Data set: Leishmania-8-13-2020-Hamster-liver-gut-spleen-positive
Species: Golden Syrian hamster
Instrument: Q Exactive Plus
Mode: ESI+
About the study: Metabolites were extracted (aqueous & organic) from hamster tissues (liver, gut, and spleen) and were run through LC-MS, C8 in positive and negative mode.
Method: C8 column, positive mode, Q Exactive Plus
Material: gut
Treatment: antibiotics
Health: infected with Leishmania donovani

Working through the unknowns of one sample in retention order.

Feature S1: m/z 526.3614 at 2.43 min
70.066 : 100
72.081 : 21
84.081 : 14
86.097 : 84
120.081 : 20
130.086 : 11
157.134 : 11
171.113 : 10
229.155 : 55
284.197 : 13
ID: Likely formula C26H47N5O6 ([M+H]+, ion C26H48N5O6+). Likely class: Polypeptides.
Assigned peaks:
- m/z 284.197 C14H26N3O3+
- m/z 229.155 C11H21N2O3+
- m/z 171.113 C8H15N2O2+
- m/z 157.134 C8H17N2O+
- m/z 130.086 C6H12NO2+
- m/z 120.081 C8H10N+
- m/z 86.097 C5H12N+
- m/z 84.081 C5H10N+
- m/z 72.081 C4H10N+
- m/z 70.066 C4H8N+

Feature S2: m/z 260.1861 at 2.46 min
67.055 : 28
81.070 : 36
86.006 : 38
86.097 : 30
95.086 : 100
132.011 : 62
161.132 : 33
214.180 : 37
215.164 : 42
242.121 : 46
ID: Ion formula probably C13H26NO4+. This scan alone may not settle the call.
Assigned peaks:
- m/z 215.164 C12H23O3+
- m/z 214.180 C12H24NO2+
- m/z 161.132 C12H17+
- m/z 95.086 C7H11+
- m/z 81.070 C6H9+
- m/z 67.055 C5H7+

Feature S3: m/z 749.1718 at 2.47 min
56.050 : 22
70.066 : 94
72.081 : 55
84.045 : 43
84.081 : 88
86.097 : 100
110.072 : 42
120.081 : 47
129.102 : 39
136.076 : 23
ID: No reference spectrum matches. Formula: undetermined. Fragments with one fitting formula: 120.081 C8H10N+, 110.072 C5H8N3+, 86.097 C5H12N+, 84.081 C5H10N+, 84.045 C4H6NO+, 72.081 C4H10N+, 70.066 C4H8N+, 56.050 C3H6N+.

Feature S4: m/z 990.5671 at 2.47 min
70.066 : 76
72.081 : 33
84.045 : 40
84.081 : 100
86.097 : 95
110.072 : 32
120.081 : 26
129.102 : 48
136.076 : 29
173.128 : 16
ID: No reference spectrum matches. Formula: undetermined. Fragments with one fitting formula: 120.081 C8H10N+, 110.072 C5H8N3+, 86.097 C5H12N+, 84.081 C5H10N+, 84.045 C4H6NO+, 72.081 C4H10N+, 70.066 C4H8N+.

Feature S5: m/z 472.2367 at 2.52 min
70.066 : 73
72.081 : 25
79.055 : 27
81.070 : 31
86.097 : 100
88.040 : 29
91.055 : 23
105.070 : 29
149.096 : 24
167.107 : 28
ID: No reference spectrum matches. Formula candidates: C19H38NO12+, score 0.52. If C19H38NO12+: peaks explained: 167.107 C10H15O2+, 149.096 C10H13O+, 105.070 C8H9+, 91.055 C7H7+, 81.070 C6H9+, 79.055 C6H7+.

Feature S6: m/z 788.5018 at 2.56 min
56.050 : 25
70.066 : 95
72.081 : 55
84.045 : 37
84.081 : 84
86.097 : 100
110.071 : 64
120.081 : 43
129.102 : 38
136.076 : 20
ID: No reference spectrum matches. Formula: undetermined. Fragments with one fitting formula: 120.081 C8H10N+, 110.071 C5H8N3+, 86.097 C5H12N+, 84.081 C5H10N+, 84.045 C4H6NO+, 72.081 C4H10N+, 70.066 C4H8N+, 56.050 C3H6N+.

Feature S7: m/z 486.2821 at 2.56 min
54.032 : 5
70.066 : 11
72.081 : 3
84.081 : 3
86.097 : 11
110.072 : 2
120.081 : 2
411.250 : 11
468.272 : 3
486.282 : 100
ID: Likely formula C26H41NO6 ([M+Na]+, ion C26H41NNaO6+). Another ion of the same compound would help confirm this.
Assigned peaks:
- m/z 486.282 C26H41NNaO6+ precursor
- m/z 468.272 C26H39NNaO5+
- m/z 411.250 C24H36NaO4+
- m/z 120.081 C8H10N+
- m/z 86.097 C5H12N+
- m/z 84.081 C5H10N+
- m/z 72.081 C4H10N+
- m/z 70.066 C4H8N+
- m/z 54.032 CH5NNa+

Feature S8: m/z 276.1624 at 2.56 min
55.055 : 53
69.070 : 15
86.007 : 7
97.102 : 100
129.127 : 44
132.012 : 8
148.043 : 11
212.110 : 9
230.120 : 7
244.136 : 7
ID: Likely formula C13H25NO3S ([M+H]+, ion C13H26NO3S+).
Assigned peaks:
- m/z 212.110 C11H18NOS+
- m/z 148.043 C5H10NO2S+
- m/z 132.012 C4H6NO2S+
- m/z 129.127 C8H17O+
- m/z 97.102 C7H13+
- m/z 86.007 C3H4NS+
- m/z 69.070 C5H9+
- m/z 55.055 C4H7+

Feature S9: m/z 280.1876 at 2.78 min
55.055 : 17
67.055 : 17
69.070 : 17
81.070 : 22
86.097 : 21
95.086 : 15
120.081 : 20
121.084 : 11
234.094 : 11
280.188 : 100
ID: Likely formula C14H27NO3 ([M+Na]+, ion C14H27NNaO3+). Another ion of the same compound would help confirm this.
Assigned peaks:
- m/z 280.188 C14H27NNaO3+ precursor
- m/z 120.081 C8H10N+
- m/z 95.086 C7H11+
- m/z 86.097 C5H12N+
- m/z 81.070 C6H9+
- m/z 69.070 C5H9+
- m/z 67.055 C5H7+
- m/z 55.055 C4H7+

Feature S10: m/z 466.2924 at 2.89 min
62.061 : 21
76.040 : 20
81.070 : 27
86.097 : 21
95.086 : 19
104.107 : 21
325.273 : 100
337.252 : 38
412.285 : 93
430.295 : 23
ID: Ion formula probably C22H45NO7P+. Likely class: Glycerophospholipids.
Assigned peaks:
- m/z 412.285 C19H43NO6P+
- m/z 337.252 C17H38O4P+
- m/z 325.273 C20H37O3+
- m/z 104.107 C5H14NO+
- m/z 95.086 C7H11+
- m/z 86.097 C5H12N+
- m/z 81.070 C6H9+
- m/z 76.040 C2H6NO2+
- m/z 62.061 C2H8NO+

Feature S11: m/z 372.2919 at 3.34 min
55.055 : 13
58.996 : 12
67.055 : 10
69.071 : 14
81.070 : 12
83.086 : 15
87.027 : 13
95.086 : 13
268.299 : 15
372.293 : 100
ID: Likely formula C21H41NO2S ([M+H]+, ion C21H42NO2S+). Likely class: Carboxylic acids and derivatives.
Possible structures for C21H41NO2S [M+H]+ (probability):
- CCCCCCCCCCCCCCCCCC1NC(C(=O)O)CS1 (in silico), p=0.20
- not listed, p=0.80
Assigned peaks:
- m/z 372.293 C21H42NO2S+ precursor
- m/z 95.086 C7H11+
- m/z 87.027 C4H7S+
- m/z 83.086 C6H11+
- m/z 81.070 C6H9+
- m/z 69.071 C5H9+
- m/z 67.055 C5H7+
- m/z 58.996 C2H3S+
- m/z 55.055 C4H7+

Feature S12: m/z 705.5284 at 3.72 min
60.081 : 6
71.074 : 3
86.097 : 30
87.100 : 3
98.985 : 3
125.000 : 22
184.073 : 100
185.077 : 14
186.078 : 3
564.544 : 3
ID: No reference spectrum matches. Formula: undetermined. Fragments with one fitting formula: 86.097 C5H12N+, 60.081 C3H10N+.

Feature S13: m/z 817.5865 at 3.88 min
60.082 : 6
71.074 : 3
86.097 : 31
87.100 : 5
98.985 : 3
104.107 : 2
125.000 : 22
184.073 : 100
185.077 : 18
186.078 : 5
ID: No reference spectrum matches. Formula: undetermined. Fragments with one fitting formula: 86.097 C5H12N+, 60.082 C3H10N+.

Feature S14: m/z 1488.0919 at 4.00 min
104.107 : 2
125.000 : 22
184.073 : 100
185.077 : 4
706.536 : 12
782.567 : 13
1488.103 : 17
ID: Ion formula probably C82H157N2O16P2+.
Assigned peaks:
- m/z 1488.103 C82H157N2O16P2+ precursor
- m/z 184.073 C5H15NO4P+
- m/z 125.000 C2H6O4P+

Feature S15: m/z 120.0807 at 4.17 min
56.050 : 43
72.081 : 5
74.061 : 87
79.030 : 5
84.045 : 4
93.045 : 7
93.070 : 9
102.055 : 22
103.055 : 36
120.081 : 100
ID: The ion is C8H10N+.

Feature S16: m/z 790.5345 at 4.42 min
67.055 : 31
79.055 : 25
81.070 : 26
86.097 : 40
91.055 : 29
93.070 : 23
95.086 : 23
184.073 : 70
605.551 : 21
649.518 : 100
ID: The ion is C45H77NO8P+. Likely class: Glycerophospholipids.
Assigned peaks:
- m/z 605.551 C39H73O4+
- m/z 184.073 C5H15NO4P+
- m/z 95.086 C7H11+
- m/z 93.070 C7H9+
- m/z 91.055 C7H7+
- m/z 86.097 C5H12N+
- m/z 81.070 C6H9+
- m/z 79.055 C6H7+
- m/z 67.055 C5H7+

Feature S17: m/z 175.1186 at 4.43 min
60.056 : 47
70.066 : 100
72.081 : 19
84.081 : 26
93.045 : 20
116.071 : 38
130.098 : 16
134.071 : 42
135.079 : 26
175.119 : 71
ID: [M+H]+ of C6H14N4O2, probably Arginine, NC(N)=NCCCC(N)C(=O)O. Likely class: Carboxylic acids and derivatives.
Possible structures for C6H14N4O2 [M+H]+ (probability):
- Arginine, NC(N)=NCCCC(N)C(=O)O, p=0.79
- not listed, p=0.21
Assigned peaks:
- m/z 175.119 C6H15N4O2+ precursor
- m/z 130.098 C5H12N3O+
- m/z 116.071 C5H10NO2+ (*CCCC(N)C(=O)O)
- m/z 93.045 C5H5N2+
- m/z 84.081 C5H10N+
- m/z 72.081 C4H10N+
- m/z 70.066 C4H8N+

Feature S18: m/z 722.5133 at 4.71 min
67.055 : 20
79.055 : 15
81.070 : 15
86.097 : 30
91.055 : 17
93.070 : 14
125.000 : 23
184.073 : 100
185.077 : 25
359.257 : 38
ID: Ion formula probably C41H73NO7P+. Likely class: Glycerophospholipids.
Assigned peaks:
- m/z 359.257 C23H35O3+
- m/z 184.073 C5H15NO4P+
- m/z 125.000 C2H6O4P+
- m/z 93.070 C7H9+
- m/z 91.055 C7H7+
- m/z 86.097 C5H12N+
- m/z 81.070 C6H9+
- m/z 79.055 C6H7+
- m/z 67.055 C5H7+

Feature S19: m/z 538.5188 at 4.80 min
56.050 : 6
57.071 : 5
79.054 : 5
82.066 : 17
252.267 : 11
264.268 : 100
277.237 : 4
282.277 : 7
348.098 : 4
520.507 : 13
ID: A weak lead: Cer 34:1;O2, C34H67NO3, [M+H]+. This scan alone may not settle the call.
Assigned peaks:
- m/z 264.268 C18H34N+
- m/z 82.066 C5H8N+
- m/z 79.054 C6H7+
- m/z 57.071 C4H9+
- m/z 56.050 C3H6N+

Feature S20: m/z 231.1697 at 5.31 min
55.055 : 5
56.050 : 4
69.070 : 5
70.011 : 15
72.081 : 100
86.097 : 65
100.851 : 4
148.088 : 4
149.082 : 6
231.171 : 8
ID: Tentatively ValylIsoleucine, CCC(C)C(NC(=O)C(N)C(C)C)C(=O)O or a related isomer (C11H22N2O3, [M+H]+). Likely class: Carboxylic acids and derivatives.
Assigned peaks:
- m/z 231.171 C11H23N2O3+ precursor
- m/z 86.097 C5H12N+
- m/z 72.081 C4H10N+
- m/z 69.070 C5H9+
- m/z 56.050 C3H6N+
- m/z 55.055 C4H7+

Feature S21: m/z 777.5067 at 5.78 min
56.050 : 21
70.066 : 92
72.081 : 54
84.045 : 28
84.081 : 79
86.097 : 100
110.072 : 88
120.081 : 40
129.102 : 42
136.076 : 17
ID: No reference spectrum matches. Formula: undetermined. Fragments with one fitting formula: 136.076 C8H10NO+, 120.081 C8H10N+, 110.072 C5H8N3+, 86.097 C5H12N+, 84.081 C5H10N+, 84.045 C4H6NO+, 72.081 C4H10N+, 70.066 C4H8N+, 56.050 C3H6N+.

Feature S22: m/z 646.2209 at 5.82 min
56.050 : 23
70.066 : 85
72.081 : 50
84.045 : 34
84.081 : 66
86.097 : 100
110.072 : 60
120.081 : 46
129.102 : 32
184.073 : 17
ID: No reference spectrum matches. Formula candidates: C34H36N3O8S+, score 0.09. Fragments with one fitting formula: 120.081 C8H10N+, 110.072 C5H8N3+, 86.097 C5H12N+, 84.081 C5H10N+, 84.045 C4H6NO+, 72.081 C4H10N+, 70.066 C4H8N+, 56.050 C3H6N+.

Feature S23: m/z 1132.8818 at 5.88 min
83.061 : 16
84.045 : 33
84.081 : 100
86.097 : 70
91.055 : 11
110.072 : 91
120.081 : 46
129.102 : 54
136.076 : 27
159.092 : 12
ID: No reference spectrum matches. Formula: undetermined. Fragments with one fitting formula: 159.092 C10H11N2+, 120.081 C8H10N+, 110.072 C5H8N3+, 91.055 C7H7+, 86.097 C5H12N+, 84.081 C5H10N+, 84.045 C4H6NO+, 83.061 C4H7N2+.

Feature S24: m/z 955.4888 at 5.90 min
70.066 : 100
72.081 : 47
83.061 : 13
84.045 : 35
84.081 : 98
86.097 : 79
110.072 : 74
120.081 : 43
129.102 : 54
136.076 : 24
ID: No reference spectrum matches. Formula: undetermined. Fragments with one fitting formula: 120.081 C8H10N+, 110.072 C5H8N3+, 86.097 C5H12N+, 84.081 C5H10N+, 84.045 C4H6NO+, 83.061 C4H7N2+, 72.081 C4H10N+, 70.066 C4H8N+.

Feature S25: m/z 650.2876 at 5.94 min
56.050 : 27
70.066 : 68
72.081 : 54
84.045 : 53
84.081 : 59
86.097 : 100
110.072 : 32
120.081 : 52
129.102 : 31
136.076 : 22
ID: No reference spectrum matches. Formula: undetermined. Fragments with one fitting formula: 120.081 C8H10N+, 110.072 C5H8N3+, 86.097 C5H12N+, 84.081 C5H10N+, 84.045 C4H6NO+, 72.081 C4H10N+, 70.066 C4H8N+, 56.050 C3H6N+.

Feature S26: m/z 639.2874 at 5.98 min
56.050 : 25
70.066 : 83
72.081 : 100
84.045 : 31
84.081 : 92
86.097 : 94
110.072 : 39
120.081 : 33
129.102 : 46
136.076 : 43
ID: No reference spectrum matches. Formula: undetermined. Fragments with one fitting formula: 120.081 C8H10N+, 110.072 C5H8N3+, 86.097 C5H12N+, 84.081 C5H10N+, 84.045 C4H6NO+, 72.081 C4H10N+, 70.066 C4H8N+, 56.050 C3H6N+.

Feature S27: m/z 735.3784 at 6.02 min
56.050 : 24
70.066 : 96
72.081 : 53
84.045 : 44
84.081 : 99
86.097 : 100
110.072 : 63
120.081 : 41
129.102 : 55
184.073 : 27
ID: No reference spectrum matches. Formula: undetermined. Fragments with one fitting formula: 120.081 C8H10N+, 110.072 C5H8N3+, 86.097 C5H12N+, 84.081 C5H10N+, 84.045 C4H6NO+, 72.081 C4H10N+, 70.066 C4H8N+, 56.050 C3H6N+.

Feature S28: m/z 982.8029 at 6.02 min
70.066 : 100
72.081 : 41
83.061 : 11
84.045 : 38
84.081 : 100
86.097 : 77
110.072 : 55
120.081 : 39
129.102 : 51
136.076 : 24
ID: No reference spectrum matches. Formula: undetermined. Fragments with one fitting formula: 120.081 C8H10N+, 110.072 C5H8N3+, 86.097 C5H12N+, 84.081 C5H10N+, 84.045 C4H6NO+, 83.061 C4H7N2+, 72.081 C4H10N+, 70.066 C4H8N+.

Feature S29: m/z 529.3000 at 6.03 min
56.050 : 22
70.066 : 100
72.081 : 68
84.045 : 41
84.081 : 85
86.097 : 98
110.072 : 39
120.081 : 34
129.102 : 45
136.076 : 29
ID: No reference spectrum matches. Formula: undetermined. Fragments with one fitting formula: 136.076 C8H10NO+, 120.081 C8H10N+, 110.072 C5H8N3+, 86.097 C5H12N+, 84.081 C5H10N+, 84.045 C4H6NO+, 72.081 C4H10N+, 70.066 C4H8N+, 56.050 C3H6N+.

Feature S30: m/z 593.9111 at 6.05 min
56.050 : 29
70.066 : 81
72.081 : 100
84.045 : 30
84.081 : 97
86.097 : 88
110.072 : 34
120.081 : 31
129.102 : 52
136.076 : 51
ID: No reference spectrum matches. Formula: undetermined. Fragments with one fitting formula: 120.081 C8H10N+, 110.072 C5H8N3+, 86.097 C5H12N+, 84.081 C5H10N+, 84.045 C4H6NO+, 72.081 C4H10N+, 70.066 C4H8N+, 56.050 C3H6N+.

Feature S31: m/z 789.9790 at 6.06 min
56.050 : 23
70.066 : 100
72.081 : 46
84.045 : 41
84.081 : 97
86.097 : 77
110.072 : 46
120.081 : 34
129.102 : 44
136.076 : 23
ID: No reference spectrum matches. Formula: undetermined. Fragments with one fitting formula: 120.081 C8H10N+, 110.072 C5H8N3+, 86.097 C5H12N+, 84.081 C5H10N+, 84.045 C4H6NO+, 72.081 C4H10N+, 70.066 C4H8N+, 56.050 C3H6N+.

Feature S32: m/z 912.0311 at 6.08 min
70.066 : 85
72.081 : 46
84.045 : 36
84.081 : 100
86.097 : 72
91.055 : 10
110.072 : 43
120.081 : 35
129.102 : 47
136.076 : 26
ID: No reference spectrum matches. Formula: undetermined. Fragments with one fitting formula: 120.081 C8H10N+, 110.072 C5H8N3+, 91.055 C7H7+, 86.097 C5H12N+, 84.081 C5H10N+, 84.045 C4H6NO+, 72.081 C4H10N+, 70.066 C4H8N+.

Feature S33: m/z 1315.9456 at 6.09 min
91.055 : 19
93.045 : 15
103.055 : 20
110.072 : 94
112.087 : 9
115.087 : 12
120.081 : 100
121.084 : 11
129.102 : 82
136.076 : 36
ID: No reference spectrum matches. Formula: undetermined. Fragments with one fitting formula: 120.081 C8H10N+, 115.087 C5H11N2O+, 112.087 C5H10N3+, 110.072 C5H8N3+, 103.055 C8H7+, 93.045 C5H5N2+, 91.055 C7H7+.

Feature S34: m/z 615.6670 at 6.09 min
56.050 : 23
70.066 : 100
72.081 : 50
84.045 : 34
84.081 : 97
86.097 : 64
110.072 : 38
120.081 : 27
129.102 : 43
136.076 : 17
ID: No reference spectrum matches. Formula: undetermined. Fragments with one fitting formula: 120.081 C8H10N+, 110.072 C5H8N3+, 86.097 C5H12N+, 84.081 C5H10N+, 84.045 C4H6NO+, 72.081 C4H10N+, 70.066 C4H8N+, 56.050 C3H6N+.
